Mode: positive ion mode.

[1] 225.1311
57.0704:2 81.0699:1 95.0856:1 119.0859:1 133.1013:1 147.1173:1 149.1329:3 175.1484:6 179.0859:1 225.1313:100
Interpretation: Ion formula probably C13H21OS+. tR 183 s.
Annotated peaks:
57.0704: C4H9+
81.0699: C6H9+
95.0856: C7H11+
119.0859: C9H11+
133.1013: C10H13+
147.1173: C11H15+
149.1329: C11H17+
175.1484: C13H19+
225.1313: C13H21OS+ precursor

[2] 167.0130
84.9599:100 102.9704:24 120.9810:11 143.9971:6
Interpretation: Likely inorganic or metal-containing ion. tR 184 s.

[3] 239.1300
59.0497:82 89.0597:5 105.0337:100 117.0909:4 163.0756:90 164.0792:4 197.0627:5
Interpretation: Fragments with one fitting formula: 89.0597 C4H9O2+, 59.0497 C3H7O+. No formula scored well. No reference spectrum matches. tR 185 s.

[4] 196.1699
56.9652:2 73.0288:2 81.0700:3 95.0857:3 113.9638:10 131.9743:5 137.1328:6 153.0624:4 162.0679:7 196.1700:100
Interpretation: Ion formula probably C12H22NO+. tR 185 s.

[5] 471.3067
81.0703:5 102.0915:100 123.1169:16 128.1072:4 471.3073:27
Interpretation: Ion formula probably C24H43N2O7+. tR 186 s.
Annotated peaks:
81.0703: C6H9+
102.0915: C5H12NO+
123.1169: C9H15+
128.1072: C7H14NO+
471.3073: C24H43N2O7+ precursor

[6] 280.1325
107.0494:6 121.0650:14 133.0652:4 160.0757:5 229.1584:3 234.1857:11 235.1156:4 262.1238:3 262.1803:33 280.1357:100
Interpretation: Fragments with one fitting formula: 107.0494 C7H7O+. No formula scored well. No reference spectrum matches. tR 186 s.

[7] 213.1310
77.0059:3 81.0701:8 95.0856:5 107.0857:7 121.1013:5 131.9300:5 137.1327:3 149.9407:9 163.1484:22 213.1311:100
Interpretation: Ion C12H21OS+, likely [M+H]+ of C12H20OS; structure open. This scan alone may not settle the call. tR 187 s.
Annotated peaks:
77.0059: C2H5OS+
81.0701: C6H9+
95.0856: C7H11+
107.0857: C8H11+
121.1013: C9H13+
137.1327: C10H17+
163.1484: C12H19+
213.1311: C12H21OS+ precursor

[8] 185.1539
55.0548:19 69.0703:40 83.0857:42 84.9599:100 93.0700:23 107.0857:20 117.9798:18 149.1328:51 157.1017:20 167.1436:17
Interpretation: Ion formula C11H21O2+; adduct and structure open. tR 187 s.
Annotated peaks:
55.0548: C4H7+
69.0703: C5H9+
83.0857: C6H11+
93.0700: C7H9+
107.0857: C8H11+
149.1328: C11H17+
167.1436: C11H19O+

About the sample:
Source given for the study: environmental samples
MS platform: Q Exactive
Preparation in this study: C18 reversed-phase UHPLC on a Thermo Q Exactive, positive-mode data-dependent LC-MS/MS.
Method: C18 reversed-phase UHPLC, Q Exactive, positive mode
Project: EMP 500 Metabolomics
Accession: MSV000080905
